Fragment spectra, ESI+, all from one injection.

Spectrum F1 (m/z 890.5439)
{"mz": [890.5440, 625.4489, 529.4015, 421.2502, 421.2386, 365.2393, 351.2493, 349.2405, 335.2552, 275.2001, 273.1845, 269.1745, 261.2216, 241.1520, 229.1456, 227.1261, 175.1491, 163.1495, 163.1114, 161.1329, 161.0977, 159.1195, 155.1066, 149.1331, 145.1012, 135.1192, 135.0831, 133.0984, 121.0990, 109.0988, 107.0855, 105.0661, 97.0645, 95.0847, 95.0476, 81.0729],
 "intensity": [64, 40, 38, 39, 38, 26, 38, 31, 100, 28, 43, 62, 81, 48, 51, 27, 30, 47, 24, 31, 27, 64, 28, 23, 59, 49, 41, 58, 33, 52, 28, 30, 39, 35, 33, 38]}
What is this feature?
Best ion formula, uncertain: C45H80NO16+. (p = 0.78). RT = 493 s.
Assigned peaks: 95.0476 = C6H7O+; 95.0847 = C7H11+; 97.0645 = C6H9O+; 107.0855 = C8H11+; 145.1012 = C11H13+; 155.1066 = C9H15O2+; 163.1114 = C11H15O+; 227.1261 = C12H19O4+; 229.1456 = C15H19NO+•; 269.1745 = C15H25O4+; 273.1845 = C18H25O2+; 275.2001 = C18H27O2+; 335.2552 = C21H35O3+; 351.2493 = C21H35O4+; 421.2386 = C20H37O9+; 421.2502 = C31H33O+; 625.4489 = C32H65O11+; 890.5440 = C45H80NO16+ (precursor)

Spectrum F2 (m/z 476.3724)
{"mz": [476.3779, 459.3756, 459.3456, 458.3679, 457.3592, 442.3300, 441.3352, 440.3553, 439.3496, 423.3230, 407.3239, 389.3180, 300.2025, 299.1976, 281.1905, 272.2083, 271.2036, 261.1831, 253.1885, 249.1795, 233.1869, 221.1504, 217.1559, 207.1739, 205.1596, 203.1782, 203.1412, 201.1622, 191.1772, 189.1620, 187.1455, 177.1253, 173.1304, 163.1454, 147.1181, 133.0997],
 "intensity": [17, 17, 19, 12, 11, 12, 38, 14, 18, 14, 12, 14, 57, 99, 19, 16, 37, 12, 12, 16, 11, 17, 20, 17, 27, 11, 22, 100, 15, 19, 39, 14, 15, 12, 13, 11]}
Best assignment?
Best ion formula, uncertain: C29H50NO4+. RT = 473 s

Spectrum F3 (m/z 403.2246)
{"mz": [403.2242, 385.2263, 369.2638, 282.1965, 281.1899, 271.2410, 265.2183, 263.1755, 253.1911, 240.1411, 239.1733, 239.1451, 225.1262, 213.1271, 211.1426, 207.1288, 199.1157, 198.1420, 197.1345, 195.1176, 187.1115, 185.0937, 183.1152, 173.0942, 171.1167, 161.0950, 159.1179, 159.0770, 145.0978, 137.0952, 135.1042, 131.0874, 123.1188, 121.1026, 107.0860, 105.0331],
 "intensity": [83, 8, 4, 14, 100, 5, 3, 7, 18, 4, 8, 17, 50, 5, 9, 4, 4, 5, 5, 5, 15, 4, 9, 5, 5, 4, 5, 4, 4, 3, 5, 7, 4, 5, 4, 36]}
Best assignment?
Best ion formula, uncertain: C27H31O3+. (p = 0.89). RT = 493 s.
Assigned peaks: 105.0331 = C7H5O+; 171.1167 = C13H15+; 173.0942 = C12H13O+; 183.1152 = C14H15+; 187.1115 = C13H15O+; 213.1271 = C15H17O+; 225.1262 = C16H17O+; 281.1899 = C20H25O+; 282.1965 = C20H26O+•; 403.2242 = C27H31O3+ (precursor)

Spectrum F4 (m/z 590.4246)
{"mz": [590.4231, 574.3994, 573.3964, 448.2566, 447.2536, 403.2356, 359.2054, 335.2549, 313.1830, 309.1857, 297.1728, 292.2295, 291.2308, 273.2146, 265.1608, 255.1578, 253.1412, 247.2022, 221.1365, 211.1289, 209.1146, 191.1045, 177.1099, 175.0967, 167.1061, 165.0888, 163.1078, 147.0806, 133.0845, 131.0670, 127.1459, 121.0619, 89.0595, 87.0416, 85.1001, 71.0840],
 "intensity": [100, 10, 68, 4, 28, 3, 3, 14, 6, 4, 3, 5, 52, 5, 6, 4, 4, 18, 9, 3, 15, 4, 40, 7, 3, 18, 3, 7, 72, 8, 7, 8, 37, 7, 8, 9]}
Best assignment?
Tentatively CCCCCCCCCc1ccc(OCCOCCOCCOCCOCCOCCOCCOCCO)cc1 or a related isomer (C31H56O9, [M+NH4]+). (p = 0.52). RT = 469 s.
Assigned peaks: 85.1001 = C6H13+; 147.0806 = C10H11O+; 167.1061 = C10H15O2+; 191.1045 = C12H15O2+; 253.1412 = C14H21O4+; 255.1578 = C14H23O4+; 291.2308 = C19H31O2+; 313.1830 = C13H29O8+; 359.2054 = C18H31O7+; 447.2536 = C22H39O9+; 573.3964 = C31H57O9+ (loss of NH3); 590.4231 = C31H60NO9+ (precursor)
Ranked candidates for C31H56O9 [M+NH4]+: 0.20 CCCCCCCCCc1ccc(OCCOCCOCCOCCOCCOCCOCCOCCO)cc1; 0.20 CCCCCCC(C)(C)c1ccc(OCCOCCOCCOCCOCCOCCOCCOCCO)cc1; 0.60 other

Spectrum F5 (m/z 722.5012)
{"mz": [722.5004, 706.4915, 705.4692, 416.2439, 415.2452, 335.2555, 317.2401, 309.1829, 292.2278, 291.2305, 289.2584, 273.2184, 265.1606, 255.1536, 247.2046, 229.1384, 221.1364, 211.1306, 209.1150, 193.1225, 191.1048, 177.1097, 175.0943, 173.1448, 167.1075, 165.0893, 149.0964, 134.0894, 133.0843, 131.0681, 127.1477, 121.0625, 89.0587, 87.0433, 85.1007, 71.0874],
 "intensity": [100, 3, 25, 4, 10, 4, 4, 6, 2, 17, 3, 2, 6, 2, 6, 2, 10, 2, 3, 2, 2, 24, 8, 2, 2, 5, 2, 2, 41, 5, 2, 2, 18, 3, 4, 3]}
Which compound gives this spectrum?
Tentatively CCCCCCCCCc1ccc(OCCOCCOCCOCCOCCOCCOCCOCCOCCOCCOCCO)cc1 or a related isomer (C37H68O12, [M+NH4]+). (p = 0.52). RT = 471 s.
Assigned peaks: 85.1007 = C6H13+; 87.0433 = C4H7O2+; 89.0587 = C4H9O2+; 127.1477 = C9H19+; 133.0843 = C6H13O3+; 165.0893 = C10H13O2+; 191.1048 = C12H15O2+; 193.1225 = C12H17O2+; 209.1150 = C12H17O3+; 211.1306 = C12H19O3+; 221.1364 = C10H21O5+; 247.2046 = C17H27O+; 273.2184 = C19H29O+; 291.2305 = C19H31O2+; 309.1829 = C21H25O2+; 335.2555 = C21H35O3+; 416.2439 = C17H38NO10+; 722.5004 = C37H72NO12+ (precursor)
Ranked candidates for C37H68O12 [M+NH4]+: 0.27 CCCCCCCCCc1ccc(OCCOCCOCCOCCOCCOCCOCCOCCOCCOCCOCCO)cc1; 0.14 CCCCCCC(C)(C)c1ccc(OCCOCCOCCOCCOCCOCCOCCOCCOCCOCCOCCO)cc1; 0.03 CCC(C)CCC(CC)c1ccc(OCCOCCOCCOCCOCCOCCOCCOCCOCCOCCOCCO)cc1; 0.56 other

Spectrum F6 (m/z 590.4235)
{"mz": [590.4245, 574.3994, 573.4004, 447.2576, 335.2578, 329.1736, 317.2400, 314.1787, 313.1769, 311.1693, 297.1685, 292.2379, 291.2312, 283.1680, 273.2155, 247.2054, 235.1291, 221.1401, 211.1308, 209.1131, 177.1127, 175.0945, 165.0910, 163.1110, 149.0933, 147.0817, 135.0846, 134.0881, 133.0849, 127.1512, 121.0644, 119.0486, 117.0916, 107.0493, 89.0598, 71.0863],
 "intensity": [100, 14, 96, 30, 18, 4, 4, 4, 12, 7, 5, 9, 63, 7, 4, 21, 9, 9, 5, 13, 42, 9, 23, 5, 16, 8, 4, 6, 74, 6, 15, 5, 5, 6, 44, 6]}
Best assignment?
The ion is C31H60NO9+. (p = 1.00). RT = 494 s.
Assigned peaks: 107.0493 = C7H7O+; 119.0486 = C8H7O+; 121.0644 = C8H9O+; 163.1110 = C11H15O+; 165.0910 = C10H13O2+; 175.0945 = C8H15O4+; 211.1308 = C12H19O3+; 247.2054 = C17H27O+; 283.1680 = C19H23O2+; 291.2312 = C19H31O2+; 297.1685 = C16H25O5+; 311.1693 = C13H27O8+; 313.1769 = C20H25O3+; 447.2576 = C22H39O9+; 590.4245 = C31H60NO9+ (precursor)

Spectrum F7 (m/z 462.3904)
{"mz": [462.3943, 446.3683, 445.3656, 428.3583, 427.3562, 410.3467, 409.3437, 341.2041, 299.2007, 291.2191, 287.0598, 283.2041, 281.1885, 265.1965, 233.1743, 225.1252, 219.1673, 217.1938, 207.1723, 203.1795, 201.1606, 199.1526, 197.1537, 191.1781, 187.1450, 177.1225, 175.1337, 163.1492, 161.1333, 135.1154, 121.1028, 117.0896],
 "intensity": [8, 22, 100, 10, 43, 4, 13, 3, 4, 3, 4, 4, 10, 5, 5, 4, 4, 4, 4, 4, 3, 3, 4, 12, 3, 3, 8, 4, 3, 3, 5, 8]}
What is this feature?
Ion C29H52NO3+, likely [M+NH4]+ of C29H48O3; structure open. (p = 0.87). RT = 501 s.
Assigned peaks: 117.0896 = C6H13O2+; 191.1781 = C14H23+; 207.1723 = C14H23O+; 409.3437 = C29H45O+ (loss of 2 H2O + NH3); 427.3562 = C29H47O2+ (loss of H2O + NH3); 445.3656 = C29H49O3+ (loss of NH3); 462.3943 = C29H52NO3+ (precursor)

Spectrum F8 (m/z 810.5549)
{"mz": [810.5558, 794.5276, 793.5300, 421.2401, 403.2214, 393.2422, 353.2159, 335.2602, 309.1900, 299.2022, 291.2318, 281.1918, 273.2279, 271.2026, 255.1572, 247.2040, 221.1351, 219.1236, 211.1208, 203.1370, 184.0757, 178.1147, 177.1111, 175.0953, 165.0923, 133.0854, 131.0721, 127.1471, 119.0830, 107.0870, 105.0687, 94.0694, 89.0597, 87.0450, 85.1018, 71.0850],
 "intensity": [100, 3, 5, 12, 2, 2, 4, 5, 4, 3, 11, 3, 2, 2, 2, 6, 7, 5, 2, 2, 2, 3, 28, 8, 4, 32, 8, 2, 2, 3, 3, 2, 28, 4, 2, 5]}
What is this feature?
Best ion formula, uncertain: C41H80NO14+. (p = 0.74). RT = 490 s.
Assigned peaks: 71.0850 = C5H11+; 89.0597 = C4H9O2+; 105.0687 = C8H9+; 127.1471 = C9H19+; 175.0953 = C8H15O4+; 177.1111 = C8H17O4+; 184.0757 = C12H10NO+; 219.1236 = C13H17NO2+•; 247.2040 = C17H27O+; 255.1572 = C14H23O4+; 271.2026 = C19H27O+; 291.2318 = C19H31O2+; 309.1900 = C14H29O7+; 335.2602 = C24H33N+•; 353.2159 = C16H33O8+; 421.2401 = C20H37O9+; 793.5300 = C41H77O14+ (loss of NH3); 810.5558 = C41H80NO14+ (precursor)

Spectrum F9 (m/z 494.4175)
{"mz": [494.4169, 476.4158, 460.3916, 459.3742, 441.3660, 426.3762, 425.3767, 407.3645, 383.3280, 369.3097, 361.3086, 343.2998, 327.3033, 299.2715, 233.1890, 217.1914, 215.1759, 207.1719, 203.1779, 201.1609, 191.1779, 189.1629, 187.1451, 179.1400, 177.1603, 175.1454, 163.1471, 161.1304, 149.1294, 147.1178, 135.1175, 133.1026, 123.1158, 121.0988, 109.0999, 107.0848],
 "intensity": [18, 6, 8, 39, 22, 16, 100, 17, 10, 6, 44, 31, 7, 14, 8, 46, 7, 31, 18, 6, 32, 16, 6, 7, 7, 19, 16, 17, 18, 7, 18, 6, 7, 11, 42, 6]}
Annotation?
Low-mass fragments fit 163.1471 C12H19+, 123.1158 C9H15+, 109.0999 C8H13+, 107.0848 C8H11+. No confident formula. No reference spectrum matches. RT = 476 s

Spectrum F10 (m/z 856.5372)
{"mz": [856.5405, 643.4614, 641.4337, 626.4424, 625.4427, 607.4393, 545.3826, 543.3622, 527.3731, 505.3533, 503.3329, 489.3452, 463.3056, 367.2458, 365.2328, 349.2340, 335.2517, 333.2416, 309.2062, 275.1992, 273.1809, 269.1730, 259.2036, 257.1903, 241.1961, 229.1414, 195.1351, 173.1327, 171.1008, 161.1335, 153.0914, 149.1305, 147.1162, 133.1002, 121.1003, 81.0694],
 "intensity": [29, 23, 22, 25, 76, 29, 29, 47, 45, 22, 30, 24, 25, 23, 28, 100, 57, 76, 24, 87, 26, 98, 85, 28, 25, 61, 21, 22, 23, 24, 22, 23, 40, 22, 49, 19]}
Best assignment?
Low-mass fragments fit 147.1162 C11H15+, 81.0694 C6H9+. No confident formula. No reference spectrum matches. RT = 500 s

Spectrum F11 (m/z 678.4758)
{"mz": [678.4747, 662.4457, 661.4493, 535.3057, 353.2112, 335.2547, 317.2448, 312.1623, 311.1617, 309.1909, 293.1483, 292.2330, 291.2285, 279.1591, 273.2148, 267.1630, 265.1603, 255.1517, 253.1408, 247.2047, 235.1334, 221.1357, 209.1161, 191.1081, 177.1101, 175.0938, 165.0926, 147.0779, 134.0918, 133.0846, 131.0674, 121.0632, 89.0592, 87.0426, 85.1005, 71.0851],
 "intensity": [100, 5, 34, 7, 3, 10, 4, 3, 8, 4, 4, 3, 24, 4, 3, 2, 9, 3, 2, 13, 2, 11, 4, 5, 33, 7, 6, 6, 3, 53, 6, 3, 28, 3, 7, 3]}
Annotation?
Tentatively CCCCCCCCCc1ccc(OCCOCCOCCOCCOCCOCCOCCOCCOCCOCCO)cc1 or a related isomer (C35H64O11, [M+NH4]+). (p = 0.50). RT = 470 s.
Assigned peaks: 71.0851 = C5H11+; 85.1005 = C6H13+; 87.0426 = C4H7O2+; 89.0592 = C4H9O2+; 121.0632 = C8H9O+; 133.0846 = C6H13O3+; 177.1101 = C8H17O4+; 209.1161 = C12H17O3+; 221.1357 = C10H21O5+; 247.2047 = C17H27O+; 253.1408 = C14H21O4+; 279.1591 = C16H23O4+; 291.2285 = C19H31O2+; 311.1617 = C20H23O3+; 317.2448 = C21H33O2+; 335.2547 = C21H35O3+; 535.3057 = C26H47O11+; 661.4493 = C35H65O11+ (loss of NH3); 662.4457 = C34H64NO11+ (loss of CH4); 678.4747 = C35H68NO11+ (precursor)
Ranked candidates for C35H64O11 [M+NH4]+: 0.27 CCCCCCCCCc1ccc(OCCOCCOCCOCCOCCOCCOCCOCCOCCOCCO)cc1; 0.16 CCCCCCC(C)(C)c1ccc(OCCOCCOCCOCCOCCOCCOCCOCCOCCOCCO)cc1; 0.04 CC(C)CC(C)CC(C)c1ccc(OCCOCCOCCOCCOCCOCCOCCOCCOCCOCCO)cc1; 0.53 other

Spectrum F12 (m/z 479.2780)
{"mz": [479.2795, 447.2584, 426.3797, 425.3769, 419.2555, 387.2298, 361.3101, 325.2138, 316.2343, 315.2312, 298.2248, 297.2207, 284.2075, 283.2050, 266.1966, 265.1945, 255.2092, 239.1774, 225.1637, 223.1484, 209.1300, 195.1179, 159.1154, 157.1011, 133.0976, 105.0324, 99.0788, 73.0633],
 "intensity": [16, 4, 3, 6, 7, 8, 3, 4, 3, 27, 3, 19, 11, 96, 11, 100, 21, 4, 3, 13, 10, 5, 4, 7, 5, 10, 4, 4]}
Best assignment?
Best ion formula, uncertain: C30H39O5+. (p = 0.75). RT = 486 s.
Assigned peaks: 105.0324 = C7H5O+; 157.1011 = C12H13+; 209.1300 = C16H17+; 255.2092 = C19H27+; 265.1945 = C20H25+; 283.2050 = C20H27O+; 297.2207 = C21H29O+; 315.2312 = C21H31O2+; 387.2298 = C27H31O2+ (loss of C3H8O3); 419.2555 = C28H35O3+ (loss of C2H4O2); 479.2795 = C30H39O5+ (precursor)

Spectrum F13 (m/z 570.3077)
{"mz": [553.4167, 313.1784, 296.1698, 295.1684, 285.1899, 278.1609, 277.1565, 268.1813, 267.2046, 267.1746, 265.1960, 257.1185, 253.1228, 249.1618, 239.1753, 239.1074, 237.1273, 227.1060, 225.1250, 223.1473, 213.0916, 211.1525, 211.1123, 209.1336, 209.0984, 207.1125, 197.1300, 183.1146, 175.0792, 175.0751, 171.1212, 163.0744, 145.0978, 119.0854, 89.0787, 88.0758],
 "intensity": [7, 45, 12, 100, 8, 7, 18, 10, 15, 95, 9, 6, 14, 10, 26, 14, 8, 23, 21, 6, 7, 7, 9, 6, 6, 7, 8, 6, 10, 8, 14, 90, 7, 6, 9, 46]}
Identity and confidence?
Low-mass fragments fit 119.0854 C9H11+, 88.0758 C4H10NO+. No confident formula. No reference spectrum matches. RT = 499 s

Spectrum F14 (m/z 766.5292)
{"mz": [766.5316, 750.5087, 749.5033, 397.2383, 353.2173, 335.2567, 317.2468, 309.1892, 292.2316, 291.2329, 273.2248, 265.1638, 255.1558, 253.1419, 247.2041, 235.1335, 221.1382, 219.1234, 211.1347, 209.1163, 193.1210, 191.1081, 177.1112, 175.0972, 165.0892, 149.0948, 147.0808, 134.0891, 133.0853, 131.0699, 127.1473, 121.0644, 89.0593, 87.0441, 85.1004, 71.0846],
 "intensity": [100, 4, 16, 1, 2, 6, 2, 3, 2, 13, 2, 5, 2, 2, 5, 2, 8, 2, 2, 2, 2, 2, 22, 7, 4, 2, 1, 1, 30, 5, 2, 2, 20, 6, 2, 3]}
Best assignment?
Best ion formula, uncertain: C39H76NO13+. (p = 0.59). RT = 486 s.
Assigned peaks: 71.0846 = C5H11+; 85.1004 = C6H13+; 87.0441 = C4H7O2+; 89.0593 = C4H9O2+; 121.0644 = C8H9O+; 127.1473 = C9H19+; 131.0699 = C6H11O3+; 149.0948 = C10H13O+; 165.0892 = C10H13O2+; 175.0972 = C11H13NO+•; 177.1112 = C8H17O4+; 193.1210 = C12H17O2+; 209.1163 = C12H17O3+; 221.1382 = C10H21O5+; 247.2041 = C17H27O+; 253.1419 = C14H21O4+; 265.1638 = C12H25O6+; 309.1892 = C14H29O7+; 317.2468 = C21H33O2+; 335.2567 = C21H35O3+; 749.5033 = C39H73O13+ (loss of NH3); 766.5316 = C39H76NO13+ (precursor)

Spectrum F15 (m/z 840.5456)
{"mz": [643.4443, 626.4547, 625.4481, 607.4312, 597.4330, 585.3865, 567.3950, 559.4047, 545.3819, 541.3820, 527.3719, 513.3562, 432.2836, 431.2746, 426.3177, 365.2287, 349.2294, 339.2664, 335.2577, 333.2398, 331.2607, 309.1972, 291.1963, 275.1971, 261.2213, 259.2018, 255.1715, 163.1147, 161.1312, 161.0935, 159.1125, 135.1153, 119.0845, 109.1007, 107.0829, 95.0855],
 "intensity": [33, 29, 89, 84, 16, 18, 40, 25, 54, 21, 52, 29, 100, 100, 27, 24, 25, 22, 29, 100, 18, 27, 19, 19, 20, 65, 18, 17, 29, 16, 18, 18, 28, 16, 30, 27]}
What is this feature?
Best ion formula, uncertain: C49H79NO8P+. The call may need more than this one scan. (p = 0.66). RT = 484 s.
Assigned peaks: 95.0855 = C7H11+; 109.1007 = C8H13+; 119.0845 = C9H11+; 135.1153 = C10H15+; 261.2213 = C18H29O+; 275.1971 = C18H27O2+; 291.1963 = C21H25N+•; 331.2607 = C22H35O2+; 333.2398 = C21H33O3+; 335.2577 = C21H35O3+; 339.2664 = C24H35O+; 365.2287 = C21H33O5+; 426.3177 = C24H44NO5+; 432.2836 = C22H43NO5P+; 513.3562 = C32H49O5+; 527.3719 = C33H51O5+; 585.3865 = C32H58O7P+

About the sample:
Source: Euphorbia lathyris
MS platform: Maxis II q-TOF
Preparation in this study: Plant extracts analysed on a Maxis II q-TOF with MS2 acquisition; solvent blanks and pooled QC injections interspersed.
Project: Various plant parts
Tags: Euphorbia, LC-MS
